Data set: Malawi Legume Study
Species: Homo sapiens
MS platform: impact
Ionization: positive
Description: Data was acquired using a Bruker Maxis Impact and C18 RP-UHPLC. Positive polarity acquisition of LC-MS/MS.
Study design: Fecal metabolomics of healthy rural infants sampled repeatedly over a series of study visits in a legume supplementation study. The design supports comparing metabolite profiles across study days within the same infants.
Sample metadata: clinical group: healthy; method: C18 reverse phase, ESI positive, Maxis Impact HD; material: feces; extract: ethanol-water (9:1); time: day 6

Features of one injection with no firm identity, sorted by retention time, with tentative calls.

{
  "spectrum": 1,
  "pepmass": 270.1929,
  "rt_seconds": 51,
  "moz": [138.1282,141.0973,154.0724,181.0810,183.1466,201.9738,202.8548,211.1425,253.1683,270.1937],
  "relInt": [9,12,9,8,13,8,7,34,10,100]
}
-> Fragments with one fitting formula: 138.1282 C9H16N+.

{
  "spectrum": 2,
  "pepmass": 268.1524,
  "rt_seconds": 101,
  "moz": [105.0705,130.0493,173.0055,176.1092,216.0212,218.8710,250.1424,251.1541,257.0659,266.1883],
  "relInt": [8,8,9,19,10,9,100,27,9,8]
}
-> Formula candidates: C14H22NO4+ 0.73. If right, neutral C14H21NO4, [M+H]+. If C14H22NO4+: peaks explained: 250.1424 C14H20NO3+, 130.0493 C5H8NO3+, 105.0705 C8H9+. Precursor loses H2O to 250.1424.

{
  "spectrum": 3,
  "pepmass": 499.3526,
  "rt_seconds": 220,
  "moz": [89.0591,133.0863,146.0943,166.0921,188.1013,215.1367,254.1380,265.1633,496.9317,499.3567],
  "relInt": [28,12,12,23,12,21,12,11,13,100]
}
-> Fragments with one fitting formula: 89.0591 C4H9O2+. Often a marker: 89.0591 (polyethylene glycol unit); isomers are possible.

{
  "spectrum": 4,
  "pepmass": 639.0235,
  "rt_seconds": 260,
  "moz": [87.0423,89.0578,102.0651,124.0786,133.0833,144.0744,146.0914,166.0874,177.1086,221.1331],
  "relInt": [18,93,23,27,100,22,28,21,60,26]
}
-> Fragments with one fitting formula: 146.0914 C5H12N3O2+, 102.0651 C3H8N3O+.

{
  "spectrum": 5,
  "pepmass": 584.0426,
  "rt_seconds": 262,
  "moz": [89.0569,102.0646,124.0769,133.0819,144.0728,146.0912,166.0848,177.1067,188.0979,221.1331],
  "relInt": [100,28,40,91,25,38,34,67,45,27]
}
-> Fragments with one fitting formula: 146.0912 C5H12N3O2+, 124.0769 C7H10NO+.

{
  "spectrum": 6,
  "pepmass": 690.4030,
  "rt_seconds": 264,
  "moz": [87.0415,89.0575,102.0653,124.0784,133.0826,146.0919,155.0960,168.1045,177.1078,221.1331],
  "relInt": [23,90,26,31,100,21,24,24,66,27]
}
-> Fragments with one fitting formula: 146.0919 C5H12N3O2+, 102.0653 C3H8N3O+.

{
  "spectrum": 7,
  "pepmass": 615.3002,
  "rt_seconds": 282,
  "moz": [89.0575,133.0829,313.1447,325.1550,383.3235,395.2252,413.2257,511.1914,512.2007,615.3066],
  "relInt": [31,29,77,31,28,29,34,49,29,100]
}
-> Unassigned.

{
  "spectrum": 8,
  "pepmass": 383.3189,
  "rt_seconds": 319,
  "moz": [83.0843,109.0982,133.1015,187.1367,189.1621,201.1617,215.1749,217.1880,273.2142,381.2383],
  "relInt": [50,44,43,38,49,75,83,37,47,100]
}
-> Fragments with one fitting formula: 133.1015 C10H13+, 83.0843 C6H11+.

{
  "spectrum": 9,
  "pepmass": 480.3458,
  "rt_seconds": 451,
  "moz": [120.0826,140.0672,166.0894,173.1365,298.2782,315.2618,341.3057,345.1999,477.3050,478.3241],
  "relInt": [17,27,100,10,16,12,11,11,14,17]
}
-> Tentative composition C31H46NO3+. Much of the strong signal is not assigned to this ion.
